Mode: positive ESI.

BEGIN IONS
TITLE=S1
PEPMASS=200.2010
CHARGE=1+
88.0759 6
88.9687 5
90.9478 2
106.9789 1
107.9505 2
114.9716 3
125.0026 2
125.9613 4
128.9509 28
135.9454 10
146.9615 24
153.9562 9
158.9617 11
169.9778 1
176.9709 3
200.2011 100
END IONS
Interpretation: Tentative composition C12H26NO+. Observed at 353 s.

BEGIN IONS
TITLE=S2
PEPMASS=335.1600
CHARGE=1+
81.0700 4
109.1014 4
119.0856 4 C9H11+
123.0805 4 C8H11O+
143.0857 4 C11H11+
145.1013 4 C11H13+
149.0963 4
157.1015 6 C12H13+
159.1175 5 C12H15+
171.1171 5 C13H15+
173.0962 4
183.1170 4 C14H15+
185.1327 5 C14H17+
189.0913 4 C12H13O2+
197.1328 4
201.1273 4
211.1122 5 C15H15O+
215.1071 5 C14H15O2+
225.1281 6 C16H17O+
229.1230 5 C15H17O2+
233.1162 4
243.1129 16 C14H15N2O2+ (C3H8O3 lost)
243.1384 9 C16H19O2+ (CH4N2O3 lost)
247.1316 5
253.1223 5
257.1292 34 C15H17N2O2+ (C2H6O3 lost)
271.1330 10
271.1677 5
273.1481 4
285.1233 100 C16H17N2O3+ (CH6O2 lost)
289.1437 10
299.1273 7
299.1641 9
303.1335 42 C16H19N2O4+ (CH4O lost)
317.1389 15
317.1748 12
END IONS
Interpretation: Tentative composition C17H23N2O5+. This ion alone may not settle the call. Observed at 353 s.

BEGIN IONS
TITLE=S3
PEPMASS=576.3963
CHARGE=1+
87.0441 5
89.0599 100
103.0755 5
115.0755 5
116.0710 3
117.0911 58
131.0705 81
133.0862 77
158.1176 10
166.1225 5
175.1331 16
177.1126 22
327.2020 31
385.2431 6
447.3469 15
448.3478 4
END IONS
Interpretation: Fragments with one fitting formula: 158.1176 C8H16NO2+, 133.0862 C6H13O3+, 131.0705 C6H11O3+, 117.0911 C6H13O2+, 103.0755 C5H11O2+, 89.0599 C4H9O2+. Observed at 355 s.

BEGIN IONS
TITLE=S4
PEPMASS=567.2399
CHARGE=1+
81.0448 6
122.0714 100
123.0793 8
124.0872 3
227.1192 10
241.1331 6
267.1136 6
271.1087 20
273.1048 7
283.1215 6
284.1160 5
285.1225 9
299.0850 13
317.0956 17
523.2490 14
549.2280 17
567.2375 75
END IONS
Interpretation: Mass differences fit H2O to 549.2280, CO2 to 523.2490. Fragments with one fitting formula: 122.0714 C6H8N3+, 81.0448 C4H5N2+. Observed at 358 s.

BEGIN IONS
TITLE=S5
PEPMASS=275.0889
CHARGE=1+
79.0547 2 C6H7+
93.0698 4 C7H9+
105.0700 3 C8H9+
109.1015 2 C8H13+
119.0858 2 C9H11+
121.0655 3 C8H9O+
123.0805 6 C8H11O+
127.0734 13 C5H12NaO2+
133.1012 5 C10H13+
143.0856 2 C11H11+
145.1012 2 C11H13+
159.0808 5 C11H11O+
159.1172 3
161.0972 2 C11H13O+
171.0057 3
171.1176 2
173.0967 6 C12H13O+
173.1334 5
175.1115 3
187.0755 2 C12H11O2+ (CH5NaO3 lost)
187.1118 7
201.0917 2 C13H13O2+ (H3NaO3 lost)
201.1273 3
210.9503 2
211.1127 2
215.1081 5
215.1436 6
229.1232 8
229.1604 3
239.1072 2
243.0761 6
257.0800 2
257.1180 7
257.1549 7
260.1099 3
275.0898 100 precursor
END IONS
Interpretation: Tentative composition C13H16NaO5+. Observed at 361 s.

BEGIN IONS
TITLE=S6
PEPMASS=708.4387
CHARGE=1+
87.0443 66 C4H7O2+
89.0599 79 C4H9O2+
99.0440 8 C5H7O2+
117.0548 100 C5H9O3+
117.0911 5 C6H13O2+
131.0703 4
133.0860 49 C6H13O3+
145.0861 13 C7H13O3+
161.0812 12 C7H13O4+
177.1124 12 C8H17O4+
447.3473 4
END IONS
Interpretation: Likely formula C31H62O16 ([M+NH4]+, ion C31H66NO16+). Observed at 362 s.
Structure candidates for C31H62O16 [M+NH4]+, most likely first: CCOCCOCCOCCOCCOCCOCCOCCOCCOCCOCCOCCOCCOCCOCC(=O)OC (in silico), p=0.07; CCOC(=O)CCOCCOCCOCCOCCOCCOCCOCCOCCOCCOCCOCCOCCOCCO (in silico), p=0.06; OCCOCCOCCOCCOCCOCCOCCOCCOCCOCCOCCOCCOCCOCCOCC1CO1, p=0.03; other, p=0.84

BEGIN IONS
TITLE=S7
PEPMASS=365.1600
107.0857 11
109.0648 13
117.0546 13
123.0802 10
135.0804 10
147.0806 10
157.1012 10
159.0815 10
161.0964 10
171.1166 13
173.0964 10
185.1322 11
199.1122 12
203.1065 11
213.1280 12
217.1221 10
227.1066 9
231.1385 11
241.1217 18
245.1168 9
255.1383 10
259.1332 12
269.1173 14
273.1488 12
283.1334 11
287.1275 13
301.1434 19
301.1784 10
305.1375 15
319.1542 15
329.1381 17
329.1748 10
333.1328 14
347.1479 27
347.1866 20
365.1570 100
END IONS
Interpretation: Mass differences fit CH4O to 333.1328, 2 H2O to 329.1381, CH2O2 to 319.1542, CH2O2 + H2O to 301.1434. Fragments with one fitting formula: 171.1166 C13H15+, 157.1012 C12H13+, 135.0804 C9H11O+, 117.0546 C5H9O3+, 109.0648 C7H9O+, 107.0857 C8H11+. Observed at 365 s.

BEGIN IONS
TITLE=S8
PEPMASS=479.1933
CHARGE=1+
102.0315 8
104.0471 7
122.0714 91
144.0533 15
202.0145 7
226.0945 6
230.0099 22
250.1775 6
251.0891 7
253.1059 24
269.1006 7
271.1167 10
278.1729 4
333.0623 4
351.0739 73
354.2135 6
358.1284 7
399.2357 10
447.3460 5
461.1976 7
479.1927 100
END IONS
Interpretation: Mass differences fit SO3 to 399.2357. Fragments with one fitting formula: 122.0714 C6H8N3+. Observed at 370 s.

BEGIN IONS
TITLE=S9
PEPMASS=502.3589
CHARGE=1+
87.0443 6 C4H7O2+
89.0599 50 C4H9O2+
95.0492 4
103.0757 4
115.0756 5 C6H11O2+
117.0912 35 C6H13O2+
131.0705 100 C6H11O3+
133.0861 31 C6H13O3+
137.0596 3
140.0686 3
145.0859 25 C7H13O3+
175.1334 12 C9H19O3+
177.1122 9 C8H17O4+
195.1227 10 C8H19O5+
311.2041 3
447.3475 6
484.2018 3
END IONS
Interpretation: Likely formula C23H48O10 ([M+NH4]+, ion C23H52NO10+). Likely class: Organooxygen compounds. This scan alone may not settle the call. Observed at 371 s.
Structure candidates for C23H48O10 [M+NH4]+, most likely first: CCCCOCCOCCOCCOCCOCCOCCOCCOCCOCCOC, p=0.18; other, p=0.82

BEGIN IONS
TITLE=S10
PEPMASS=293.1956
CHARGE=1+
81.0701 3
95.0856 5 C7H11+
101.0599 100 C5H9O2+
113.0962 8 C7H13O+
137.0964 3
175.1120 4
199.1487 3
201.1274 3
219.1384 10
237.1486 4
275.1280 3
275.2005 10
END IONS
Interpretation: Tentative composition C14H29O6+. Observed at 372 s.
Structure candidates for C14H28O6 [M+H]+, most likely first: C=C(COCC(C)(CO)CO)COCC(C)(CO)CO, p=0.12; other, p=0.88

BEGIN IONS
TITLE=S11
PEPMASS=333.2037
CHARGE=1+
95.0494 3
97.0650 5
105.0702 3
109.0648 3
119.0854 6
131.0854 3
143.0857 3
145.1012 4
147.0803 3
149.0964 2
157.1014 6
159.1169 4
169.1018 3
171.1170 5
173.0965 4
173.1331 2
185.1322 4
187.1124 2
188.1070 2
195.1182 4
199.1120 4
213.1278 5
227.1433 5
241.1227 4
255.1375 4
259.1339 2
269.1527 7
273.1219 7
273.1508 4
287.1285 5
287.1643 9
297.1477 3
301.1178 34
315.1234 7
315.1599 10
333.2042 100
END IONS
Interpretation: Tentative composition C18H30NaO4+. Observed at 374 s.

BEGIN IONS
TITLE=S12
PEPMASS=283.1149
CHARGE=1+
81.0702 4 C6H9+
93.0701 5 C7H9+
97.0650 6 C6H9O+
99.0443 5 C5H7O2+
107.0856 8 C8H11+
109.0650 5 C7H9O+
109.1014 5 C8H13+
111.0439 5 C6H7O2+
119.0858 4 C9H11+
121.0652 4 C8H9O+
121.1013 6 C9H13+
123.0805 6 C8H11O+
125.0962 6 C8H13O+
133.1011 6 C10H13+
135.0802 5 C9H11O+
139.0757 5 C8H11O2+
149.0963 6 C10H13O+
151.1120 7 C10H15O+
159.1173 7
163.1120 6 C11H15O+
177.0911 6 C11H13O2+
177.1279 5
179.1070 6 C11H15O2+
187.1125 5
191.1072 5 C12H15O2+ (H5NaO4 lost)
205.1224 12
211.0943 21 C9H16NaO4+ (C3H4O2 lost)
219.1383 10
223.1326 17
225.1113 5
233.1176 7
237.1473 5
247.1332 7
251.1282 16
265.1435 15
283.1154 100 precursor
END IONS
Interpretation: Tentative composition C12H20NaO6+. This ion alone may not settle the call. Observed at 376 s.

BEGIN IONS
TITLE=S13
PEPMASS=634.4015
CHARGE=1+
87.0442 100 C4H7O2+
89.0599 47 C4H9O2+
101.0599 5 C5H9O2+
103.0756 7 C5H11O2+
117.0548 94 C5H9O3+
117.0912 11 C6H13O2+
131.0704 27 C6H11O3+
133.0862 33 C6H13O3+
145.0860 39 C7H13O3+
147.1016 5 C7H15O3+
161.0812 9 C7H13O4+
175.0967 6 C8H15O4+
177.1126 12 C8H17O4+
443.2501 5 C19H39O11+
447.3480 5
END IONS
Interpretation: Likely formula C28H56O14 ([M+NH4]+, ion C28H60NO14+). Observed at 380 s.
Structure candidates, most likely first: CC(C)(C)OC(=O)COCCOCCOCCOCCOCCOCCOCCOCCOCCOCCOCCO as [M+NH4]+, p=0.10; NCCOCCOCCOCCOCCOCCOCCOCCOCCOCCOCCOCCOCCOCCO as [M+H]+, p=0.05; C=COCCOCCOCCOCCOCCOCCOCCOCCOCCOCCOCCOCCOCCO as [M+NH4]+ (in silico), p=0.05; other, p=0.80

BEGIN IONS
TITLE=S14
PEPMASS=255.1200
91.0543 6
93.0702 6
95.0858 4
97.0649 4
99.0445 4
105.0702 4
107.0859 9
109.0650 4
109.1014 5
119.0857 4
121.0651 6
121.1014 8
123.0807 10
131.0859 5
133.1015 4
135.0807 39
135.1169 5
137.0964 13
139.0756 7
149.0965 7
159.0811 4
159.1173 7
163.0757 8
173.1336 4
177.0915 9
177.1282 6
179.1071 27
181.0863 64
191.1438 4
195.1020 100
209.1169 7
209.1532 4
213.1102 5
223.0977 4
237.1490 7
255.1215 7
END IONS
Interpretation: Candidate ion formulas, none certain: C11H20NaO5+ 0.11. Fragments with one fitting formula: 109.1014 C8H13+, 93.0702 C7H9+, 91.0543 C7H7+. Observed at 389 s.

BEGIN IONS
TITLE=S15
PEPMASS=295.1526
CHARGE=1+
83.0493 7 C5H7O+
93.0699 6 C7H9+
95.0494 6 C6H7O+
95.0858 7 C7H11+
105.0701 7 C8H9+
107.0858 11 C8H11+
109.0651 8 C7H9O+
109.1015 8 C8H13+
119.0856 10 C9H11+
121.1015 10 C9H13+
123.0806 16 C8H11O+
127.0392 7 C6H7O3+
133.1010 10 C10H13+
137.0964 7 C9H13O+
145.1014 8 C11H13+
149.0966 6 C10H13O+
159.1174 8 C12H15+
161.0961 9 C11H13O+
171.1168 7 C13H15+
175.1120 8 C12H15O+
189.0918 6 C12H13O2+
189.1280 8 C13H17O+
203.1074 9 C13H15O2+ (CH9NaO3 lost)
217.1234 8 C14H17O2+ (H7NaO3 lost)
219.1380 9 C14H19O2+ (H5NaO3 lost)
221.1176 8 C13H17O3+ (CH7NaO2 lost)
231.1386 10
235.1322 10 C14H19O3+ (H5NaO2 lost)
237.1113 7
237.1473 6 C12H22NaO3+ (C2H2O2 lost)
249.1492 12
259.1690 7
263.1279 11
277.1427 16
277.1763 12
295.1519 100 precursor
END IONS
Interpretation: Tentative composition C14H24NaO5+. This scan alone may not settle the call. Observed at 395 s.

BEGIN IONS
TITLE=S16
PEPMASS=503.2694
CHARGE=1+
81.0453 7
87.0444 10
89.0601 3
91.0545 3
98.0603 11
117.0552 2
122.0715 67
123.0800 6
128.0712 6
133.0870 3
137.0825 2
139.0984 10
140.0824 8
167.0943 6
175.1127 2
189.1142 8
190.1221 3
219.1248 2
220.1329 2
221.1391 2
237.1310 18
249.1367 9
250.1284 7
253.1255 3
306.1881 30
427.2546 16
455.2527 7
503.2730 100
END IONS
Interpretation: Fragments with one fitting formula: 128.0712 C6H10NO2+, 122.0715 C6H8N3+, 98.0603 C5H8NO+, 91.0545 C7H7+, 87.0444 C4H7O2+, 81.0453 C4H5N2+. Observed at 397 s.

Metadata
Organism or sample type: Pseudo-nitzschia delicatissima
Instrument: Q-Exactive
Extract: filtered (DOM)
Material: culture dissolved organic matter
Study: Pseudonitzschia Metabolomes
